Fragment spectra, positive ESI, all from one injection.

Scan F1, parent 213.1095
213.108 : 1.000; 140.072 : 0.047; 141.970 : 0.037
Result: Best ion formula, uncertain: C9H18NaO4+. This ion alone may not settle the call. Observed at 95 s.

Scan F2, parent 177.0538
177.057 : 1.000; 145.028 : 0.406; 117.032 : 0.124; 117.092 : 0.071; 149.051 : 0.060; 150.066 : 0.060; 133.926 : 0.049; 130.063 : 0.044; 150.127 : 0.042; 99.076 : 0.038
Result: Precursor loses C2H4O2 to 117.032. Formula: undetermined. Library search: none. Observed at 174 s.

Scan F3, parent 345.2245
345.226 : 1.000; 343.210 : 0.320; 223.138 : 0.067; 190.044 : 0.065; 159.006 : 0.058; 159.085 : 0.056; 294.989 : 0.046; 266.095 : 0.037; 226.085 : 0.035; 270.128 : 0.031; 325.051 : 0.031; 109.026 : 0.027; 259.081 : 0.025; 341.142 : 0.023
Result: Best ion formula, uncertain: C16H34NaO6+. This ion alone may not settle the call. Observed at 224 s.

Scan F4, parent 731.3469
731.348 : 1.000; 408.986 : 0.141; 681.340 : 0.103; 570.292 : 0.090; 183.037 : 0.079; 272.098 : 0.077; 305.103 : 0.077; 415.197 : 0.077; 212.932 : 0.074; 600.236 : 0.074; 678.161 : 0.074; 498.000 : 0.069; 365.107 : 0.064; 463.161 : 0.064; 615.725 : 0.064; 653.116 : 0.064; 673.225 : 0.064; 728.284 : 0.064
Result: Formula: undetermined. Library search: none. Observed at 256 s.

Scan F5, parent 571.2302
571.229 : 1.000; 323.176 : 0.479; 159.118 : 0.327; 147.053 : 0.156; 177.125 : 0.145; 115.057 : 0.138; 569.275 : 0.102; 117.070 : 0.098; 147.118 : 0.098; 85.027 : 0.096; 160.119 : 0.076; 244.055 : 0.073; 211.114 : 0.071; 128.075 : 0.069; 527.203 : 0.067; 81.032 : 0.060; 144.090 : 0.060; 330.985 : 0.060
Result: Formula: undetermined. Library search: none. Observed at 274 s.

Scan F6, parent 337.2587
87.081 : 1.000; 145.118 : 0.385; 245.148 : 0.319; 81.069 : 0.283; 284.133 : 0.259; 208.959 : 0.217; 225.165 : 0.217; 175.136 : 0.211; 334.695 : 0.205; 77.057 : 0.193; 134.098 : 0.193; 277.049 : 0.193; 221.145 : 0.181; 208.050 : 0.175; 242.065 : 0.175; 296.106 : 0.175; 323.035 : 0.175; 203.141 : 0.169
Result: Best ion formula, uncertain: C17H37O6+. This scan alone may not settle the call. Much of the strong signal is not assigned to this ion. Observed at 276 s.

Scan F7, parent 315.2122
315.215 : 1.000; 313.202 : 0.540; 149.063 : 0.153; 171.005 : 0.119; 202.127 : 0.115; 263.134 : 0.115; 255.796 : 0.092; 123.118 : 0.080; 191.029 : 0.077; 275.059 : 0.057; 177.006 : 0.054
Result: Best ion formula, uncertain: C15H32NaO5+. This ion alone may not settle the call. Observed at 278 s.

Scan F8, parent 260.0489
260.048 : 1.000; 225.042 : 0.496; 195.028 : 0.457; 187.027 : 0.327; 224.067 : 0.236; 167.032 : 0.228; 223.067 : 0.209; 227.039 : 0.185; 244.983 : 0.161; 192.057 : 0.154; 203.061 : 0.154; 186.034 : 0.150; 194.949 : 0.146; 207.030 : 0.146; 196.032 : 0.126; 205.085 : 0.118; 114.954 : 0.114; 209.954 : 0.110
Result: Best ion formula, uncertain: C12H10N3O2S+. This scan alone may not settle the call. Much of the strong signal is not assigned to this ion. Observed at 286 s.

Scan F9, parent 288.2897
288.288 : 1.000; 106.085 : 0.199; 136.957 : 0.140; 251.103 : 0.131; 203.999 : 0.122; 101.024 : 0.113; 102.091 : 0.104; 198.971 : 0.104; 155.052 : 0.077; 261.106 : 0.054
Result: Composition C17H38NO2+; not identified further. Observed at 339 s.

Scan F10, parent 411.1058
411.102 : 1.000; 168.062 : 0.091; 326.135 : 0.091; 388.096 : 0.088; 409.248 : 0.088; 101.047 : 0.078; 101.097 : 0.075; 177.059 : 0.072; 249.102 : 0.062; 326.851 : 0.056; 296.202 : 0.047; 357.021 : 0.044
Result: Best ion formula, uncertain: C20H20NaO8+. This scan alone may not settle the call. Observed at 362 s.

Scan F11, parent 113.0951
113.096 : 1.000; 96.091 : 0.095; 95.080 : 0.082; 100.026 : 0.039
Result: Composition C7H13O+; not identified further. This scan alone may not settle the call. Observed at 365 s.

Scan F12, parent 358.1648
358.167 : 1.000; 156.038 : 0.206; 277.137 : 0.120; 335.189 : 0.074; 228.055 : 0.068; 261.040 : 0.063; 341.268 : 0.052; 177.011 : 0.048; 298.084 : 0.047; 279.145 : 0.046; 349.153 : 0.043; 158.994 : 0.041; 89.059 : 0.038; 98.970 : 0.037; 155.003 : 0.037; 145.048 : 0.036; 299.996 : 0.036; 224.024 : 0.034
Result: Formula: undetermined. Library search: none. Observed at 375 s.

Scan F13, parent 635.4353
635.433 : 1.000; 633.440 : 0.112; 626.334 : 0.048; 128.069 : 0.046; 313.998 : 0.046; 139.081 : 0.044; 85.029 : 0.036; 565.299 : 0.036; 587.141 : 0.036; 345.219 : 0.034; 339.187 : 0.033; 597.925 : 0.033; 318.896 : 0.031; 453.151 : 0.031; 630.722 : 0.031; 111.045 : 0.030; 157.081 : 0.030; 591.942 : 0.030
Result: Formula: undetermined. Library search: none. Observed at 409 s.

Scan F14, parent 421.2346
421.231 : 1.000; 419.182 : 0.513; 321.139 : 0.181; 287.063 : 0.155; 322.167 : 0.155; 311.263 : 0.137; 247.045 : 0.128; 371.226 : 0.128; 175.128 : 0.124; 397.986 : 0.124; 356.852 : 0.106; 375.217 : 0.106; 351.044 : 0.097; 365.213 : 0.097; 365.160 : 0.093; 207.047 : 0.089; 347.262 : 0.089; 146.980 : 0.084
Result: Composition C18H39NaO7P+; not identified further. This scan alone may not settle the call. Much of the strong signal is not assigned to this ion. Observed at 460 s.

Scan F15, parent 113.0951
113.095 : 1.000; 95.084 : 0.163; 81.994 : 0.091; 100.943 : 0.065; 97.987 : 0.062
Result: Composition C7H13O+; not identified further. This scan alone may not settle the call. Observed at 470 s.

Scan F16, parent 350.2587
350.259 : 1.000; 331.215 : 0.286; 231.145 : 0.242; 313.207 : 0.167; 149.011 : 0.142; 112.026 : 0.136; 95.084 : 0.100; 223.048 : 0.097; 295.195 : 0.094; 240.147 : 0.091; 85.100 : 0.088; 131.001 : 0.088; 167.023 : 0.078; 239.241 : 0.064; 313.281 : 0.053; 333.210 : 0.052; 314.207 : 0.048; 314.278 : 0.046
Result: Formula: undetermined. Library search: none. Observed at 562 s.

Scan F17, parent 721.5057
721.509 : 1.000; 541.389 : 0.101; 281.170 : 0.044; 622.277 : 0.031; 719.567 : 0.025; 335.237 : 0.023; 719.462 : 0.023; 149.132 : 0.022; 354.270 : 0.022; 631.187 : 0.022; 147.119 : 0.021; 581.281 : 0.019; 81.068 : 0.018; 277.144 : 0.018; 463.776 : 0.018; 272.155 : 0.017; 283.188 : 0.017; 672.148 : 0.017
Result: Formula: undetermined. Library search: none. Observed at 568 s.

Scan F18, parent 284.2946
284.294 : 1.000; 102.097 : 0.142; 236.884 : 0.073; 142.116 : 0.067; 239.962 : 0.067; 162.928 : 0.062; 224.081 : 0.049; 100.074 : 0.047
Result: Likely formula C18H37NO ([M+H]+, ion C18H38NO+). Observed at 615 s.

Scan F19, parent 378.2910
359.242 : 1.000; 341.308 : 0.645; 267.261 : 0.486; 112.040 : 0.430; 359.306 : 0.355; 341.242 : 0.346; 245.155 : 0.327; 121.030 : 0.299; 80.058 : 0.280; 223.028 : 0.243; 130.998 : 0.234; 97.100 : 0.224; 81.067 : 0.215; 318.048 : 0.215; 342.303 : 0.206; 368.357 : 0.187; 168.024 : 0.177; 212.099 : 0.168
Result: Formula: undetermined. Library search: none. Observed at 627 s.

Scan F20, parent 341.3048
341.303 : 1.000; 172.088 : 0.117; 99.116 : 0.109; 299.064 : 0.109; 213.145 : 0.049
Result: Best ion formula, uncertain: C21H41O3+. Observed at 628 s.

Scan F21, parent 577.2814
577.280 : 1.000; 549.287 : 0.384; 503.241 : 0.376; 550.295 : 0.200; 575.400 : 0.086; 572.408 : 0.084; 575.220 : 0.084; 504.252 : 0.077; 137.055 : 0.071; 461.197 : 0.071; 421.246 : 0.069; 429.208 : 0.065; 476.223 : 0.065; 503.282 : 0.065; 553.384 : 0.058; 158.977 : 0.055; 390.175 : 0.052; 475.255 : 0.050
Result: Precursor loses CO to 549.287, C2H2O3 to 503.282. Formula: undetermined. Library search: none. Observed at 698 s.

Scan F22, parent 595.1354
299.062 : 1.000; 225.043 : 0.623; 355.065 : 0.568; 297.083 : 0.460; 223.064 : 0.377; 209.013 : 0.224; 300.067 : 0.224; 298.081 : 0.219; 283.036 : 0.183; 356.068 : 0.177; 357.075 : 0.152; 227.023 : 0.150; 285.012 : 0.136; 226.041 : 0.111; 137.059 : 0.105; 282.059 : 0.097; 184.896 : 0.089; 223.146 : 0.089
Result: Reads as siloxane background ion. (p = 0.95). Observed at 745 s.

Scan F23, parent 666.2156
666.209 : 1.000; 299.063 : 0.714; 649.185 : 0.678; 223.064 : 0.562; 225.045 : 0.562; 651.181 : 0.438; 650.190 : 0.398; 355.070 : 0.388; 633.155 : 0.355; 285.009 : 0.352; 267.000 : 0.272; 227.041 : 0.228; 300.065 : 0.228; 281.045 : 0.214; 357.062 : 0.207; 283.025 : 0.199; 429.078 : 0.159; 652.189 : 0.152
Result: Reads as siloxane background ion. This scan alone may not settle the call. (p = 0.92). Observed at 798 s.

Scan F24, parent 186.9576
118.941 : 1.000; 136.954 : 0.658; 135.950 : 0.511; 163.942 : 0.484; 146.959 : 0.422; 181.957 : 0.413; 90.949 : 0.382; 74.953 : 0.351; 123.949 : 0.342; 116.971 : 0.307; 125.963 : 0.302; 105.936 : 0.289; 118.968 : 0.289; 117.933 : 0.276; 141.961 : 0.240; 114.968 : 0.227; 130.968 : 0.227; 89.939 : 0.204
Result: Reads as inorganic or metal-containing ion. This scan alone may not settle the call. (p = 0.78). Observed at 901 s.

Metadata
Sample origin: Citrus sinensis
Mass spectrometer: maXis 4G
Sample: strain: Valencia orange; extract: ethanol; material: leaf
Title: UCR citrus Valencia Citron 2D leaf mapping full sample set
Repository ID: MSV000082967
